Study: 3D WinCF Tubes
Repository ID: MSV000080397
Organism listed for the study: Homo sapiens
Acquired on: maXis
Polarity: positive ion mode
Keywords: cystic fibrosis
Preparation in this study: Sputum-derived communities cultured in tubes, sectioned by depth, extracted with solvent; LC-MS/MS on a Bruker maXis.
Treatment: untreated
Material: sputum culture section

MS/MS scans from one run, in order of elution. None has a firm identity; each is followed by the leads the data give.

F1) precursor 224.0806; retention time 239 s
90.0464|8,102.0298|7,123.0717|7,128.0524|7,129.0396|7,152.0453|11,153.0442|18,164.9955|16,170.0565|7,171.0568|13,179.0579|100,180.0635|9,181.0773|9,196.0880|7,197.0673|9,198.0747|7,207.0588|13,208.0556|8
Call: Likely phenazine-1-carboxamide, NC(=O)c1cccc2nc3ccccc3nc12 (C13H9N3O, [M+H]+). Much of the strong signal is not assigned to this ion.

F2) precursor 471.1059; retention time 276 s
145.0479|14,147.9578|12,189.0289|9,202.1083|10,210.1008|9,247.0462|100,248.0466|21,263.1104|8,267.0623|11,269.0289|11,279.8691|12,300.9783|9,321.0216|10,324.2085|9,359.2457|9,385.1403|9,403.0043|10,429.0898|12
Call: [2M+Na]+ of C13H8N2O2; a weak lead is phenazine-1-carboxylic acid, O=C(O)c1cccc2nc3ccccc3nc12 or something close to it. This ion alone may not settle the call.

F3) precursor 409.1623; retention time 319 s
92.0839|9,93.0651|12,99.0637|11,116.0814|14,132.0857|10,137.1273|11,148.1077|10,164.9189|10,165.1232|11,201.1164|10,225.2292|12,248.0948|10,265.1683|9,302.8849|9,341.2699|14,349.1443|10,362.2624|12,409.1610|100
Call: Best ion formula, uncertain: C22H26NaO6+. This scan alone may not settle the call.

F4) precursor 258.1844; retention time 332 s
92.0628|7,120.0418|11,130.0648|20 "C9H8N+ loss of C8H16O",131.0686|10,159.0665|100,160.0715|15,168.0776|11,169.0827|7,172.0746|69 "C11H10NO+ loss of C6H14",173.0805|19,183.0662|9,184.0743|29,185.0792|18,186.0888|10,200.1082|8,215.1762|7,256.1654|8,258.1841|64 "C17H24NO+ (precursor)"
Call: Likely formula C17H23NO ([M+H]+, ion C17H24NO+). This scan alone may not settle the call.

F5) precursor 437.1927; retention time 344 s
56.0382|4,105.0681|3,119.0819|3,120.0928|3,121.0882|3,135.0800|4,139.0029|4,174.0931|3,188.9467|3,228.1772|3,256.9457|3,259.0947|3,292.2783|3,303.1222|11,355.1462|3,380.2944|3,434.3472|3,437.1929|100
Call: Best ion formula, uncertain: C24H30NaO6+.

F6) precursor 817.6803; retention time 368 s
82.9391|9,95.0859|10 "C7H11+",125.0669|10,126.0648|10,136.0748|9 "C8H10NO+",136.9365|9,153.1310|10,158.9290|11,162.0417|11,184.0717|100 "C5H15NO4P+",185.0741|16,215.0015|9,269.2236|11,283.1711|9,416.3420|9,633.5685|11,634.5840|11 "C37H81NO4P+ loss of C9H13NO3",817.6771|15 "C46H94N2O7P+ (precursor)"
Call: Probably PC O-38:2, C46H90NO7P, as [M+NH4]+.

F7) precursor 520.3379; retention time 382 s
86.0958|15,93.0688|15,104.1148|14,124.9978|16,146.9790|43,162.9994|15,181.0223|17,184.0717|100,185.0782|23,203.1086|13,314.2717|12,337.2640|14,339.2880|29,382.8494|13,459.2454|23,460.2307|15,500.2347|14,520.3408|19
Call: Best ion formula, uncertain: C26H51NO7P+.

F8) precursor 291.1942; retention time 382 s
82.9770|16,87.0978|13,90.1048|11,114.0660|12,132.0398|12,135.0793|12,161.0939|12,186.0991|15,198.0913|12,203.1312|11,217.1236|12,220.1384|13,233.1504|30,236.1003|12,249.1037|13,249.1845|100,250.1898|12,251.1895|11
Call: Best ion formula, uncertain: C18H27O3+. Much of the strong signal is not assigned to this ion.

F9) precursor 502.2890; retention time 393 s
83.0821|11,104.1085|10,120.9634|25,175.1465|12,187.0823|10,195.0041|27,195.0367|13,321.2207|11 "C16H34O4P+ loss of C7H12NNaO3",339.2886|43,340.2888|12,379.2849|12,441.2367|16 "C21H39NaO6P+ loss of C2H7NO",441.3246|17,459.2485|100 "C21H41NaO7P+ loss of C2H5N",460.2535|52,460.4203|13,475.2105|12,476.2120|13
Call: Probably LPE 18:1, C23H46NO7P, as [M+Na]+.

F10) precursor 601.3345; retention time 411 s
83.0832|3,85.0980|5,98.9818|5,111.1171|3,135.1140|4,155.0073|10,160.1341|4,242.1746|3,261.0358|8 "C6H14O9P+",267.2699|5,317.0600|4,332.3857|4,335.0724|4,341.3036|100 "C21H41O3+",342.3067|23,343.3055|5,565.3576|4,584.3457|4
Call: Tentatively the lipid LPI 18:0 (C27H53O12P, [M+H]+). This scan alone may not settle the call.

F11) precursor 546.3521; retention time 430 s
102.0637|15,104.1048|51,109.1040|25,111.0709|15,121.0596|16,127.0822|15,135.0815|16,146.9812|62 "C2H5NaO4P+",167.0032|15,233.1114|20,320.2181|16,341.2990|25,379.1697|100,379.2176|18 "C16H37NaO6P+ loss of C10H17NO",380.1672|20,399.1653|16,487.2764|49 "C23H45NaO7P+ loss of C3H9N",488.2873|58
Call: Tentatively the lipid LPC 18:0 or its isomer PC O-18:0 (C26H54NO7P, [M+Na]+).

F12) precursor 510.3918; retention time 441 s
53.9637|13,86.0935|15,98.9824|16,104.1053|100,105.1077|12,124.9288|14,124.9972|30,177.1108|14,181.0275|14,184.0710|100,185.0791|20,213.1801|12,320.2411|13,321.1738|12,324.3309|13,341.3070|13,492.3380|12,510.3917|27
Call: Likely formula C26H56NO6P ([M+H]+, ion C26H57NO6P+).

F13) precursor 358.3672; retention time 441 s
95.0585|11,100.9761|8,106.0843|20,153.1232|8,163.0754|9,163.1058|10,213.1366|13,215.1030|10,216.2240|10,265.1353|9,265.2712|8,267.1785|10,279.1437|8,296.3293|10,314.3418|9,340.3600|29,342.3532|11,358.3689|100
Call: Best ion formula, uncertain: C22H48NO2+.

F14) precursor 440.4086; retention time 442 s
85.0652|10 "C5H9O+",100.0713|9,102.0896|19 "C5H12NO+",165.1638|11 "C12H21+",175.0963|8,185.0916|10,205.0851|9,209.1505|10,256.1336|9,283.2618|93 "C18H35O2+ loss of C9H19NO",284.2643|28,285.2632|16,300.2882|15 "C18H38NO2+ loss of C9H16O",340.3199|100 "C21H42NO2+ loss of C6H12O",341.3240|35,342.3269|15,353.1482|10,440.4066|32 "C27H54NO3+ (precursor)"
Call: Best ion formula, uncertain: C27H54NO3+. This spectrum alone may not be enough to confirm it.

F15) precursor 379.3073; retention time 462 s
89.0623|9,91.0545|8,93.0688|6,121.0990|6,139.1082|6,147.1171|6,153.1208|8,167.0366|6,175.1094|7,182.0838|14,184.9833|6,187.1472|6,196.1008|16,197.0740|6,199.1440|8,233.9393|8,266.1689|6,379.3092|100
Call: Low-mass fragments fit 147.1171 C11H15+, 91.0545 C7H7+. Commonly read as 91.0545 (benzyl or tropylium), though other structures fit. No formula scored well. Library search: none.
